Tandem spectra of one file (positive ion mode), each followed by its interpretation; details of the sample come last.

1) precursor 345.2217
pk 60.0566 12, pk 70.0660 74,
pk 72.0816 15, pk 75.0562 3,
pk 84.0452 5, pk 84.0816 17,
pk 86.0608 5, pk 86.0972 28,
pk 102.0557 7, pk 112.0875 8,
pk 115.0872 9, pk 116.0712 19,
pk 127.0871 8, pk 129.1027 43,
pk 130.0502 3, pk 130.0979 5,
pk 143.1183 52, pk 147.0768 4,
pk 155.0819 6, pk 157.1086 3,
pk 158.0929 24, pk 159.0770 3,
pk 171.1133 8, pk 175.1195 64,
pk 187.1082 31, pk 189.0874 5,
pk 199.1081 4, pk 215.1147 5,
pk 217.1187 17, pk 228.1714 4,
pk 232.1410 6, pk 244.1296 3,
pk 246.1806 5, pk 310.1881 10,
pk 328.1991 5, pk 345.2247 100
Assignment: Low-mass fragments fit 143.1183 C7H15N2O+, 129.1027 C6H13N2O+, 70.0660 C4H8N+. Formula: undetermined. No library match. Eluted at 0.8 min.

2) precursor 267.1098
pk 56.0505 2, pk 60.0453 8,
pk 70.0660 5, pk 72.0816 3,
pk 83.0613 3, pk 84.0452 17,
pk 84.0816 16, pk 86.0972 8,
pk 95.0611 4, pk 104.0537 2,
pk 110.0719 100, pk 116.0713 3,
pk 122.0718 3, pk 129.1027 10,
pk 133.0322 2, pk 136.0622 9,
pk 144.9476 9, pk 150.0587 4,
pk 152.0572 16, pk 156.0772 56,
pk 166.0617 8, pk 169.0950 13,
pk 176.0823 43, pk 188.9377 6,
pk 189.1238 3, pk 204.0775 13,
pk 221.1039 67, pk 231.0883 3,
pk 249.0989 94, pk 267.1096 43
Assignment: Neutral losses: H2O to 249.0989, CH2O2 to 221.1039. Main product ions: 249.0989 C11H13N4O3+, 110.0719 C5H8N3+. [M+H]+ of C11H14N4O4; a weak lead is O=C1CCC(C(=O)NC(Cc2cnc[nH]2)C(=O)O)N1 or something close to it. Class: Carboxylic acids and derivatives. Eluted at 0.8 min.
Structure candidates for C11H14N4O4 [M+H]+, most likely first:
- O=C1CCC(C(=O)NC(Cc2cnc[nH]2)C(=O)O)N1, p=0.59
- something else, p=0.41

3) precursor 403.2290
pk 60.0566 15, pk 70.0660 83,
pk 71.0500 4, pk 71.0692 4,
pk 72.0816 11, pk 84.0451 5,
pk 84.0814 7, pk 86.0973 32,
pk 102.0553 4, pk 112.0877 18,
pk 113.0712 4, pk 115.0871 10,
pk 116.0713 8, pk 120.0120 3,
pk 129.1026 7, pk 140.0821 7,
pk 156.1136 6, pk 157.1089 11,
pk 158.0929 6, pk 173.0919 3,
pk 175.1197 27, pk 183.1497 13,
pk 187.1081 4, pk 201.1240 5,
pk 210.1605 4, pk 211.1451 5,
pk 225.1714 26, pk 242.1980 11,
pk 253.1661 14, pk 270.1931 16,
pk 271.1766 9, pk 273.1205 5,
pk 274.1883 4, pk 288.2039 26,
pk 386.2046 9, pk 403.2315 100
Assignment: [M+H]+ of C16H30N6O6; a weak lead is Arg-Ile-Asp, CCC(C)C(NC(=O)C(N)CCCN=C(N)N)C(=O)NC(CC(=O)O)C(=O)O or something close to it. Class: Polypeptides. Eluted at 0.8 min.
Structure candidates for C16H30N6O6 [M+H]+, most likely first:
- Arg-Ile-Asp, CCC(C)C(NC(=O)C(N)CCCN=C(N)N)C(=O)NC(CC(=O)O)C(=O)O, p=0.27
- Arg-Leu-Asp, CC(C)CC(NC(=O)C(N)CCCN=C(N)N)C(=O)NC(CC(=O)O)C(=O)O, p=0.06
- something else, p=0.67

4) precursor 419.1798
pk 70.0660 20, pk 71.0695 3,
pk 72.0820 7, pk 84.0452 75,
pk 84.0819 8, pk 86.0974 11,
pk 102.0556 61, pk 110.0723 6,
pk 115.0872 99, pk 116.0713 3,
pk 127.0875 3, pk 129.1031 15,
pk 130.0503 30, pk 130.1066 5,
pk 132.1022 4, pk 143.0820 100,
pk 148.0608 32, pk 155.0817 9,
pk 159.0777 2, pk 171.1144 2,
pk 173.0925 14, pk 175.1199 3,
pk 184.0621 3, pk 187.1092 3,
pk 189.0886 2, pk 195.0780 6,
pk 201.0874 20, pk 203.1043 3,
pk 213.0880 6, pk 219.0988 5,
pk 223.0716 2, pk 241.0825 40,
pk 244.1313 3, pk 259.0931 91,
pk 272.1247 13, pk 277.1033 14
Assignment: Low-mass fragments fit 143.0820 C6H11N2O2+, 115.0872 C5H11N2O+, 84.0452 C4H6NO+. Formula: undetermined. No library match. Eluted at 0.8 min.

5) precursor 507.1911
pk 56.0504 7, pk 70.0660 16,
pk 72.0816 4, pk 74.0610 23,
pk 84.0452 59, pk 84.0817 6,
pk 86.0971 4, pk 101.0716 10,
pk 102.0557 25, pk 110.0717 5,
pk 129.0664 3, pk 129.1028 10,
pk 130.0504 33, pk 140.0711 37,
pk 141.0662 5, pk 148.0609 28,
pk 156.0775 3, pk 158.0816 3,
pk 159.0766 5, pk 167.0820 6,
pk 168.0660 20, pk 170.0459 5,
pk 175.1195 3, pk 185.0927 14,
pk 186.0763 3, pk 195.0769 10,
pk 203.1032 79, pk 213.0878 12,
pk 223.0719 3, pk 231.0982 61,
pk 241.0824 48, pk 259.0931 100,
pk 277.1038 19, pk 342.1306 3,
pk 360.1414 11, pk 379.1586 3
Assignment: Low-mass fragments fit 140.0711 C7H10NO2+, 130.0504 C5H8NO3+, 84.0452 C4H6NO+. Candidate ion formulas, none certain: C24H32N2O8P+ (score 0.10, explains 98%). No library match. Eluted at 0.8 min.

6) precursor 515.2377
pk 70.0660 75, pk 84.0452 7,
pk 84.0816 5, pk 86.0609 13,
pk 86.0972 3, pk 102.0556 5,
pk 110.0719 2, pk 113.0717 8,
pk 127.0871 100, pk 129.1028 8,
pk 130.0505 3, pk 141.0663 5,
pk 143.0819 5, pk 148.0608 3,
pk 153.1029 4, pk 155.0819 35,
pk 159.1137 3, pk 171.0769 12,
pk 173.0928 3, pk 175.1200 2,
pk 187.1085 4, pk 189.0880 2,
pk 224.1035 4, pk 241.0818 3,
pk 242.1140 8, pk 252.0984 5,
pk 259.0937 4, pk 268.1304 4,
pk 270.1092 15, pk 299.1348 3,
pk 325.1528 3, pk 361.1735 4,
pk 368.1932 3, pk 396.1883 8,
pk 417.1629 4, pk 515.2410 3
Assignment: Low-mass fragments fit 155.0819 C7H11N2O2+, 127.0871 C6H11N2O+, 70.0660 C4H8N+. Formula: undetermined. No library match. Eluted at 0.9 min.

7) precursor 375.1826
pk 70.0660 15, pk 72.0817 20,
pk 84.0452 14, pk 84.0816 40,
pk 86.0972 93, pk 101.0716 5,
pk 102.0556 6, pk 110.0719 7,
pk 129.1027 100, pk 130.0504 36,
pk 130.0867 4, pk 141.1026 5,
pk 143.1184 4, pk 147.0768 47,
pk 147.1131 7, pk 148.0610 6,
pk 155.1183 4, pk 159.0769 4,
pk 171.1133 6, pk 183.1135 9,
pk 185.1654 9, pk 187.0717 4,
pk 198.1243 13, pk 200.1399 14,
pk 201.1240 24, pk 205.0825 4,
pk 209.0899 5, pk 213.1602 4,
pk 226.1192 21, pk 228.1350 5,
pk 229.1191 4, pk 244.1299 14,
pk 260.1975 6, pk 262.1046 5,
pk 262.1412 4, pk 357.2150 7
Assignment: Low-mass fragments fit 147.0768 C5H11N2O3+, 129.1027 C6H13N2O+, 86.0972 C5H12N+. Formula: undetermined. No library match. Eluted at 1.0 min.

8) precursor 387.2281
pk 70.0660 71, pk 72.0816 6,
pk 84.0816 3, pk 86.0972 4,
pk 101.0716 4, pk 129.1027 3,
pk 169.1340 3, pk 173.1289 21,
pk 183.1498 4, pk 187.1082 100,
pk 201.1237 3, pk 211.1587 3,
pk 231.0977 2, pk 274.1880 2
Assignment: Low-mass fragments fit 173.1289 C8H17N2O2+, 72.0816 C4H10N+, 70.0660 C4H8N+. Candidate ion formulas, none certain: C22H31N2O4+ (score 0.22, explains 86%). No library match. Eluted at 1.0 min.

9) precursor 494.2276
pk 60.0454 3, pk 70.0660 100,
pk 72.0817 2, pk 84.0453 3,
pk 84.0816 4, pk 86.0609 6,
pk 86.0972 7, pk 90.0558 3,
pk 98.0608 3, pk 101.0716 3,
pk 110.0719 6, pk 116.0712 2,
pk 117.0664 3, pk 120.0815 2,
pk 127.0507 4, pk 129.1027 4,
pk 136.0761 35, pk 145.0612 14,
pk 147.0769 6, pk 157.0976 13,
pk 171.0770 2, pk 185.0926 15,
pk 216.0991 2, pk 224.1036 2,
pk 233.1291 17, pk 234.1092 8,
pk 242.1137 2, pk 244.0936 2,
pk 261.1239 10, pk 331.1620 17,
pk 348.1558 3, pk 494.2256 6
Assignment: Likely CC(NC(=O)CNC(=O)C(CO)NC(=O)C1CCCN1C(=O)C(N)Cc1ccc(O)cc1)C(=O)O or a close isomer (C22H31N5O8, [M+H]+). Class: Polypeptides. Eluted at 1.3 min.
Structure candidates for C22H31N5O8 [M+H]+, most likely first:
- CC(NC(=O)CNC(=O)C(CO)NC(=O)C1CCCN1C(=O)C(N)Cc1ccc(O)cc1)C(=O)O, p=0.73
- something else, p=0.27

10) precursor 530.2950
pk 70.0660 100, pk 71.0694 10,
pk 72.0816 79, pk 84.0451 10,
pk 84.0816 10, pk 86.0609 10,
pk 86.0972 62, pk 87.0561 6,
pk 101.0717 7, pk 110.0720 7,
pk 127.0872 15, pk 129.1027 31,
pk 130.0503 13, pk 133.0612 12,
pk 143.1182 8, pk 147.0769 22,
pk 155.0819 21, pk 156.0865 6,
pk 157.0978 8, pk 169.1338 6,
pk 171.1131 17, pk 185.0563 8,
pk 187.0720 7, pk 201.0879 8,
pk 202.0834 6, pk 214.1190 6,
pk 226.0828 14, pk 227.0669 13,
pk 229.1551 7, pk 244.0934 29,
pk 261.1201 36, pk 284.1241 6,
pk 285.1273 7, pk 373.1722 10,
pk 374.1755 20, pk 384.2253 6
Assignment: [M+H]+ of C22H39N7O8; a weak lead is CCC(C)C(N)C(=O)NCC(=O)NC(C(=O)NC(CC(N)=O)C(=O)NC(CCC(N)=O)C(=O)O)C(C)C or something close to it. Eluted at 1.4 min.
Structure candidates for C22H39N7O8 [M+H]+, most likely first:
- CCC(C)C(N)C(=O)NCC(=O)NC(C(=O)NC(CC(N)=O)C(=O)NC(CCC(N)=O)C(=O)O)C(C)C, p=0.31
- something else, p=0.69

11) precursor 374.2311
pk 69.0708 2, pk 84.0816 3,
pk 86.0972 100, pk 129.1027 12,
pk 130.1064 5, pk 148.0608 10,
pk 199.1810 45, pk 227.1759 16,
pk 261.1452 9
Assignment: [M+H]+ of C17H31N3O6; a weak lead is Ile-Ile-Glu, CCC(C)C(N)C(=O)NC(C(=O)NC(CCC(=O)O)C(=O)O)C(C)CC or something close to it. Eluted at 1.5 min.
Structure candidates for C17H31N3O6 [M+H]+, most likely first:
- Ile-Ile-Glu, CCC(C)C(N)C(=O)NC(C(=O)NC(CCC(=O)O)C(=O)O)C(C)CC, p=0.17
- Leu-Leu-Glu, CC(C)CC(N)C(=O)NC(CC(C)C)C(=O)NC(CCC(=O)O)C(=O)O, p=0.10
- Ile-Leu-Glu, CCC(C)C(N)C(=O)NC(CC(C)C)C(=O)NC(CCC(=O)O)C(=O)O, p=0.07
- Leu-Ile-Glu, CCC(C)C(NC(=O)C(N)CC(C)C)C(=O)NC(CCC(=O)O)C(=O)O, p=0.05
- something else, p=0.61

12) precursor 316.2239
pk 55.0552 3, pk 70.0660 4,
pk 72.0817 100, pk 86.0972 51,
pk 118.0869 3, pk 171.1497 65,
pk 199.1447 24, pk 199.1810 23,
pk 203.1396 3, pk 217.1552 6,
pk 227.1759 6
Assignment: Assigned ions: 199.1447 C10H19N2O2+, 171.1497 C9H19N2O+, 86.0972 C5H12N+, 72.0817 C4H10N+. [M+H]+ of C15H29N3O4; a weak lead is CC(C)C(N)C(=O)NC(C(=O)NC(C(=O)O)C(C)C)C(C)C or something close to it. Class: Polypeptides. Eluted at 1.5 min.
Structure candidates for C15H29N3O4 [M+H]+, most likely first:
- CC(C)C(N)C(=O)NC(C(=O)NC(C(=O)O)C(C)C)C(C)C, p=0.70
- something else, p=0.30

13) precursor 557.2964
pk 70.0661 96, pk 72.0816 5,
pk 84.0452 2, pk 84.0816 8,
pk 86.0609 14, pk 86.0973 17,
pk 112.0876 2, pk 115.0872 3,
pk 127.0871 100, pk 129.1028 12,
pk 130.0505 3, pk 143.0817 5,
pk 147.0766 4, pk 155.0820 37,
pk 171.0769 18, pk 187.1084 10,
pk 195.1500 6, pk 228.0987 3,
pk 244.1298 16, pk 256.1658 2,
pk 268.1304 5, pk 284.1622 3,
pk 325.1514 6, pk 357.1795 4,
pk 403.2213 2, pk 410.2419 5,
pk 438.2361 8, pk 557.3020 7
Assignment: Main product ions: 155.0820 C7H11N2O2+, 127.0871 C6H11N2O+, 70.0661 C4H8N+. Tentative composition C24H41N6O9+. Eluted at 1.7 min.

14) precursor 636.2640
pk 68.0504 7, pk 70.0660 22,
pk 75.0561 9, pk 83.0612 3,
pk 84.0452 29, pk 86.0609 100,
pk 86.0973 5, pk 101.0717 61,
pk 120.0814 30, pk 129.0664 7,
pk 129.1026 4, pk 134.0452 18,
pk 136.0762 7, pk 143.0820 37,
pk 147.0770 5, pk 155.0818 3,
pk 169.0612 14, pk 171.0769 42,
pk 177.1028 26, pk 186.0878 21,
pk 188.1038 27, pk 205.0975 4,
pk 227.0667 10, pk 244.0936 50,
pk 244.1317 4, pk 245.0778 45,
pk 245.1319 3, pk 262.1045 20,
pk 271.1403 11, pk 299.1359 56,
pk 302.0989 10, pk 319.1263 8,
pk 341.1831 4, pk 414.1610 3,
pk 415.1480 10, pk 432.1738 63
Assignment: Likely formula C27H37N7O11 ([M+H]+, ion C27H38N7O11+). Eluted at 1.8 min.
Structure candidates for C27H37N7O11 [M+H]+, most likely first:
- NCC(=O)NC(Cc1ccccc1)C(=O)N1CC(O)CC1C(=O)NCC(=O)NC(CCC(N)=O)C(=O)NC(CC(=O)O)C(=O)O (in silico), p=0.15
- something else, p=0.85

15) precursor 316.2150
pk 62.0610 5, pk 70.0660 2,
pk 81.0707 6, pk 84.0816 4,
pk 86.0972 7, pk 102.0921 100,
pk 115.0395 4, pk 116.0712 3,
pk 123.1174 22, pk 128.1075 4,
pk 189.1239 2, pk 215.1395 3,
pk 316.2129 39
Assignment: Low-mass fragments fit 123.1174 C9H15+, 102.0921 C5H12NO+, 86.0972 C5H12N+. Formula: undetermined. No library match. Eluted at 1.8 min.

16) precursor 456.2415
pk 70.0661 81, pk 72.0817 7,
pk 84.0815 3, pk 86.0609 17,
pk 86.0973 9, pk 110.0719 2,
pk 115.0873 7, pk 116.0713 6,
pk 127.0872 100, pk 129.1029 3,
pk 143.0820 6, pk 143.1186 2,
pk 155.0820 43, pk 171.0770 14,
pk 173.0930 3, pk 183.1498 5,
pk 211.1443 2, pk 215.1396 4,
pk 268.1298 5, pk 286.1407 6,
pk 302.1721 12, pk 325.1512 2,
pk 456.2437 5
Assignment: Low-mass fragments fit 155.0820 C7H11N2O2+, 127.0872 C6H11N2O+, 86.0609 C4H8NO+. Formula: undetermined. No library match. Eluted at 1.9 min.

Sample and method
Organism: Bifidobacterium longum
Instrument: Q Exactive
Preparation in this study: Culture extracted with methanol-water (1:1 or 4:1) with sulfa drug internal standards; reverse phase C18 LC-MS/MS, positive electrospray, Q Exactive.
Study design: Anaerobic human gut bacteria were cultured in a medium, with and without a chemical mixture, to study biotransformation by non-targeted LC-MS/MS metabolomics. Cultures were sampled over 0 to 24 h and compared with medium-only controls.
Extract: methanol-water 1:1
Treatment: no chemical mixture (control)
Strain: ATCC 15697
Time: 24 h
Method: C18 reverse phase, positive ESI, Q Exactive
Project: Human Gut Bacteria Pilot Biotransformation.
